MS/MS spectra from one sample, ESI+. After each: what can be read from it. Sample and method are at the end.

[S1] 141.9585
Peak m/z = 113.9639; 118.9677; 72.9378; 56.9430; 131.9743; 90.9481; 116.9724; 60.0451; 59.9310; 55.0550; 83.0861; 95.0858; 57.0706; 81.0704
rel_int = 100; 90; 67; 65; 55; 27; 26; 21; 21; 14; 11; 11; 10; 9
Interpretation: Likely inorganic or metal-containing ion. Confidence 0.80. RT 2.5 min.

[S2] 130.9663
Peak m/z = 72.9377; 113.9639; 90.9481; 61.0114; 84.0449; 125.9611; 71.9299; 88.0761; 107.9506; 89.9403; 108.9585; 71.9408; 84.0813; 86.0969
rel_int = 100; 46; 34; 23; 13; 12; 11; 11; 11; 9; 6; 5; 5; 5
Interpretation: Likely inorganic or metal-containing ion. Confidence 0.80. RT 2.4 min.

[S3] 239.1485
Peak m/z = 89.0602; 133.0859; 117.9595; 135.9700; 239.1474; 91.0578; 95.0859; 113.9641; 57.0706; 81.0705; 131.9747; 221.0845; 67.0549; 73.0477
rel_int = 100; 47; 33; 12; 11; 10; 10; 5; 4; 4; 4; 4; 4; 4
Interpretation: Tentatively pentaethylene glycol, OCCOCCOCCOCCOCCO or a related isomer (C10H22O6, [M+H]+). Confidence 0.58. RT 2.4 min.
Ranked candidates for C10H22O6 [M+H]+: pentaethylene glycol, OCCOCCOCCOCCOCCO: 45%; something else: 55%
Peak assignments: 57.0706 C4H9+; 81.0705 C6H9+; 89.0602 C4H9O2+; 95.0859 C7H11+; 133.0859 C6H13O3+; 239.1474 C10H23O6+ (precursor)

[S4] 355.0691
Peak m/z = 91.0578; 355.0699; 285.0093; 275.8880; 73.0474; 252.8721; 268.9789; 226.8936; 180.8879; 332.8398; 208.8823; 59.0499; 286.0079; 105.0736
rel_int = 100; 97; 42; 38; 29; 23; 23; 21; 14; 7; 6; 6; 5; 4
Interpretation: Likely siloxane background ion. A better scan would help confirm this. Confidence 0.93. RT 2.5 min.

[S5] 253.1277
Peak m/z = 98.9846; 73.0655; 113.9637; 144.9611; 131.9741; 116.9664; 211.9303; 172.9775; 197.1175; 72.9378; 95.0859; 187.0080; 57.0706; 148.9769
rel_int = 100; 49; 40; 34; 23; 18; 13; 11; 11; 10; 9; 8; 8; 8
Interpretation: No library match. No formula scored well. Mass differences fit C6H12O6 to 73.0655. Low-mass fragments fit 95.0859 C7H11+, 73.0655 C4H9O+. RT 2.4 min.

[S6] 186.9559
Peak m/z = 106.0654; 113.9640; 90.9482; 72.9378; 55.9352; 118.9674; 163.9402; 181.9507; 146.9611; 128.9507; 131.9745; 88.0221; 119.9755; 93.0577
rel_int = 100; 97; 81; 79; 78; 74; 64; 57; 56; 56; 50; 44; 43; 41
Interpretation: Likely inorganic or metal-containing ion. Confidence 0.80. RT 2.5 min.

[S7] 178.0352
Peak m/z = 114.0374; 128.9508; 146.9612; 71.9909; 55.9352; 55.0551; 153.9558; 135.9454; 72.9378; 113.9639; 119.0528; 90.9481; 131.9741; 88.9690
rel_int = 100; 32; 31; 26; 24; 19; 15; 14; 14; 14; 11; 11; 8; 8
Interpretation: Likely sulforaphane, C[S+]([O-])CCCCN=C=S (C6H11NOS2, [M+H]+). Confidence 0.75. RT 2.4 min.
Ranked candidates for C6H11NOS2 [M+H]+: sulforaphane, C[S+]([O-])CCCCN=C=S: 75%; something else: 25%
Peak assignments: 55.0551 C4H7+; 71.9909 C2H2NS+; 114.0374 C5H8NS+ (piece *CCCCN=C=S); 119.0528 C5H11OS+ (piece *CCCC[S+](C)[O-])

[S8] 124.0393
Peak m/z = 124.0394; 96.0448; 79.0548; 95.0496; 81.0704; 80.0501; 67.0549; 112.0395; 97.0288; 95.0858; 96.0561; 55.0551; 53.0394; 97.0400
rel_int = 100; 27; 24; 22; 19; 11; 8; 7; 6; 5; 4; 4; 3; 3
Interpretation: Tentative composition C6H6NO2+. This spectrum alone may not be enough to confirm it. RT 2.4 min.

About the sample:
Study design: Arabidopsis Col-0 plants were locally inoculated with avirulent or virulent Pseudomonas syringae, or MgCl2 as control, to induce systemic acquired resistance. Metabolomics of local infected leaves and uninfected distal leaves was compared.
This injection: run type: pooled QC
Project: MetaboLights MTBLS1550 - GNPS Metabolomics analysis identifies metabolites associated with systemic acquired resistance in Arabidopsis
